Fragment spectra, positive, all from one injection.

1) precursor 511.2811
peak(107.0495, 9) C7H7O+;
peak(121.0633, 23);
peak(137.0636, 9);
peak(147.0793, 23);
peak(148.0721, 11);
peak(149.0592, 17) C9H9O2+;
peak(149.1318, 8) C11H17+;
peak(202.1253, 15);
peak(218.1546, 100) C14H20NO+;
peak(219.1595, 15);
peak(317.2234, 14) C19H29N2O2+;
peak(363.2273, 68) C20H31N2O4+;
peak(364.2303, 18);
peak(366.2057, 98) C23H28NO3+;
peak(367.2101, 32);
peak(404.1283, 9);
peak(467.2437, 9) C28H35O6+;
peak(511.2834, 32) C29H39N2O6+ (precursor)
Which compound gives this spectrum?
Tentative composition C29H39N2O6+. Confidence 0.66. Retention time: 7.2 min.

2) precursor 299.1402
peak(105.0722, 23);
peak(107.0498, 100) C7H7O+;
peak(108.0518, 12);
peak(109.1020, 20) C8H13+;
peak(119.0859, 12) C9H11+;
peak(121.0682, 19);
peak(133.0658, 85) C9H9O+;
peak(134.0732, 36) C9H10O+•;
peak(137.0622, 40);
peak(145.0642, 12) C10H9O+;
peak(147.0818, 29) C10H11O+;
peak(165.1649, 12);
peak(173.0956, 16) C12H13O+;
peak(174.0981, 15);
peak(175.1461, 13);
peak(185.1308, 12);
peak(187.1117, 16) C13H15O+;
peak(225.1023, 19) C14H13N2O+
Best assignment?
Likely formula C17H18N2O3 ([M+H]+, ion C17H19N2O3+). A better scan would help confirm this. Confidence 0.73. Retention time: 7.3 min.

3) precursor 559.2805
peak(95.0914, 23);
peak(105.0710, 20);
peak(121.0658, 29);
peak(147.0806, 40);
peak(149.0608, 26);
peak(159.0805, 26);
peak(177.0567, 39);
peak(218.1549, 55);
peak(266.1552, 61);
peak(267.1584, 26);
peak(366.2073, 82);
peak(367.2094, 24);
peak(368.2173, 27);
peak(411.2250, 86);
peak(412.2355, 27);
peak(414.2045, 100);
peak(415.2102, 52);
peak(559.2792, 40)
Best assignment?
Small ions: 121.0658 C8H9O+, 105.0710 C8H9+. No formula scored well. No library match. Retention time: 7.6 min.

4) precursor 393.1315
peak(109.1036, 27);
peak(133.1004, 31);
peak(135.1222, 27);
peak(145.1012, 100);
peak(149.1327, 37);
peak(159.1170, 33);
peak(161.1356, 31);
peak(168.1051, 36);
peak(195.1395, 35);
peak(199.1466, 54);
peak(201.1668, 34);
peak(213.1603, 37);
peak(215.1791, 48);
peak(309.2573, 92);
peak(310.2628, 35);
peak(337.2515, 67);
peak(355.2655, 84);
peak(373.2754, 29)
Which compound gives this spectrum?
Small ions: 159.1170 C12H15+, 149.1327 C11H17+, 145.1012 C11H13+. No formula scored well. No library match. Retention time: 7.8 min.

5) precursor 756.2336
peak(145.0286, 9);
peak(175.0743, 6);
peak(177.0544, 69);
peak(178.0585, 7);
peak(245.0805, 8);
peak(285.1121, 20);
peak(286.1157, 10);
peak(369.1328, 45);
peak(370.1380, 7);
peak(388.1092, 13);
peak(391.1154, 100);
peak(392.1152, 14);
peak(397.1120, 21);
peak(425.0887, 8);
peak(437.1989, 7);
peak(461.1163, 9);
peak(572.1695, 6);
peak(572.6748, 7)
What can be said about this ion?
Tentative formulas, best first: C33H42NO19+ 0.56. Under C33H42NO19+: fragments: 461.1163 C15H25O16+, 437.1989 C26H29O6+, 425.0887 C22H17O9+, 397.1120 C18H21O10+, 392.1152 C22H18NO6+, 388.1092 C12H22NO13+, 369.1328 C21H21O6+, 285.1121 C17H17O4+, 245.0805 C14H13O4+, 177.0544 C10H9O3+, 145.0286 C9H5O2+. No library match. Retention time: 8.0 min.

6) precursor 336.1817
peak(102.0571, 18);
peak(117.0342, 16) C8H5O+;
peak(145.0284, 55) C9H5O2+;
peak(147.0436, 85) C9H7O2+;
peak(149.0604, 19) C9H9O2+;
peak(158.1178, 100) C8H16NO2+;
peak(159.1228, 15);
peak(177.0562, 33) C10H9O3+;
peak(216.0978, 17);
peak(218.0836, 16);
peak(223.0770, 21) C15H11O2+;
peak(230.0804, 27);
peak(255.1042, 21);
peak(276.1597, 26) C16H22NO3+;
peak(286.1429, 31) C17H20NO3+;
peak(293.2378, 16);
peak(303.1490, 25) C17H21NO4+•;
peak(321.2476, 17)
Best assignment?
Likely formula C18H25NO5 ([M+H]+, ion C18H26NO5+). A better scan would help confirm this. Confidence 0.74. Retention time: 8.3 min.

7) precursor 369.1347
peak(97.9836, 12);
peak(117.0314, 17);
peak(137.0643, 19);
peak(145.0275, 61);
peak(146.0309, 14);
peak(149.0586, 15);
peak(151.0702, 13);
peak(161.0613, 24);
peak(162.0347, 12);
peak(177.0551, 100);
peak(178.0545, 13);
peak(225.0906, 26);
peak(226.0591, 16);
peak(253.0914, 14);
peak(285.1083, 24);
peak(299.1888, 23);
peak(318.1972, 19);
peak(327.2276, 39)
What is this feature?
Likely formula C21H20O6 ([M+H]+, ion C21H21O6+). Much of the strong signal is not assigned to this ion. Retention time: 11.8 min.

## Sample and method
Organism or sample type: Homo sapiens
MS platform: maXis
Study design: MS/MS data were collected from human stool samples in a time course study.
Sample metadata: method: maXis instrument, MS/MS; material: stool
Title: Human Stool Study from Human Stool
